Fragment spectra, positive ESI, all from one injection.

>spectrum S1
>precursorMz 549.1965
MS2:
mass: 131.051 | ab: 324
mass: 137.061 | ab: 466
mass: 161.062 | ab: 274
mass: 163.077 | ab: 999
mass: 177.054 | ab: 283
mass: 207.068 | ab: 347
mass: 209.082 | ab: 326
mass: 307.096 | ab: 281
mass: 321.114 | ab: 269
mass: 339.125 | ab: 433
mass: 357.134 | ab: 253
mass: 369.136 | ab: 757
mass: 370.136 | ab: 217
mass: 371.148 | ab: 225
Losses from the precursor: C6H12O6 to 369.136. Ranked ion formulas (unconfirmed): C22H33N2O14+, score 0.11. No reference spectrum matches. Retention 3.8 min.

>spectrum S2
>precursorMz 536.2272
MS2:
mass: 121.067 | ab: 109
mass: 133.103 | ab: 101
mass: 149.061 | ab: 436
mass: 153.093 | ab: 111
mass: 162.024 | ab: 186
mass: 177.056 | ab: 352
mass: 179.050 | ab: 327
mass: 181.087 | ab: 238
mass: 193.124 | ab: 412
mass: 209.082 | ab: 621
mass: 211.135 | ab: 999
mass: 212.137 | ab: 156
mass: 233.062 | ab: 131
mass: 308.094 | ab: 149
Best ion formula, uncertain: C22H38N3O10S+. Another ion of the same compound would help confirm this. Estimated probability 0.63. Retention 3.7 min.

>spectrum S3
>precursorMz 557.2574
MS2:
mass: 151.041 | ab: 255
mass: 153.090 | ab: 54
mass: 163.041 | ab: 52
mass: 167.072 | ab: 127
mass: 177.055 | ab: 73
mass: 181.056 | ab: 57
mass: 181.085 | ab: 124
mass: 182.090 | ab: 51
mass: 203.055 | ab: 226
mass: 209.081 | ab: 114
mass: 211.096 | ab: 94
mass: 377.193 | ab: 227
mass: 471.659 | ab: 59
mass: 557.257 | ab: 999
Losses from the precursor: C6H12O6 to 377.193. No confident formula. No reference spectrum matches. Retention 3.5 min.

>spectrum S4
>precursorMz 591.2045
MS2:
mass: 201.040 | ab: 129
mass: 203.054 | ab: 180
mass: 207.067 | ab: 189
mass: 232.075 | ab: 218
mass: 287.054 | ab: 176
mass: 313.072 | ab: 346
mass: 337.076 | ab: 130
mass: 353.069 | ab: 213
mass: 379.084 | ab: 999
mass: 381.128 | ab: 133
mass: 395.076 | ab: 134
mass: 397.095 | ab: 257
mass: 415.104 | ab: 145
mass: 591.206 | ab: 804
Ranked ion formulas (unconfirmed): C24H35N2O15+, score 0.13. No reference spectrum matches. Retention 3.9 min.

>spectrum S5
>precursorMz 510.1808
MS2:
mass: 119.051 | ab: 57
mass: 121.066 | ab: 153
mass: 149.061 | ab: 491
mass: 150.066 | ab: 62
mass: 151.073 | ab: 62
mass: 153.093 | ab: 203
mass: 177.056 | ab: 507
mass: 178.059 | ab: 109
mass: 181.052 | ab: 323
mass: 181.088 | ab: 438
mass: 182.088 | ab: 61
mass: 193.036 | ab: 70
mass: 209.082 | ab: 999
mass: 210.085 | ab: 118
Best ion formula, uncertain: C23H29N2O11+. What was isolated is the M+1 isotope of that ion. Estimated probability 0.67. Retention 3.7 min.

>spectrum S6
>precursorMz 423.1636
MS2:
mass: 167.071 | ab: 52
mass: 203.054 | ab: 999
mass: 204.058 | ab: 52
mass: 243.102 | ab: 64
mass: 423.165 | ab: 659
C19H28NaO9+; most likely C19H28O9 as [M+Na]+. No structure assigned. Estimated probability 0.83. Retention 3.6 min.

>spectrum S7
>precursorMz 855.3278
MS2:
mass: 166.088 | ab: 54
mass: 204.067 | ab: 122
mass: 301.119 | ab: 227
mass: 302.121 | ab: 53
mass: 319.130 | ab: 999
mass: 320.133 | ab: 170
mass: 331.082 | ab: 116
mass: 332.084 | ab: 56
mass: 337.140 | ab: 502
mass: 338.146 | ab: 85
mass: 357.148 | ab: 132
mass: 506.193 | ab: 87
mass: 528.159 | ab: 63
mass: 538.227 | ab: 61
C41H51N4O16+; most likely C41H50N4O16 as [M+H]+. No structure assigned. Estimated probability 0.72. Retention 3.8 min.

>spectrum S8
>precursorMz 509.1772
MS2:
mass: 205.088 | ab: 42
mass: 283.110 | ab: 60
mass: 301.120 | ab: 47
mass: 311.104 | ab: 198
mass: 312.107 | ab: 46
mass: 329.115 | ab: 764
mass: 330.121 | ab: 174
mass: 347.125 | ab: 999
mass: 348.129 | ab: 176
Losses from the precursor: C6H10O5 to 347.125, C6H12O6 to 329.115. C23H29N2O11+; most likely C23H28N2O11 as [M+H]+. No structure assigned. Estimated probability 0.72. Retention 3.6 min.

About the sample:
Source given for the study: food metagenome
Mass spectrometer: maXis
Material: food and beverage
Method: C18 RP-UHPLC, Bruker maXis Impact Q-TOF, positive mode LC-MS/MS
Extract: ethanol
Title: Global Foodomics dataset 3500
MassIVE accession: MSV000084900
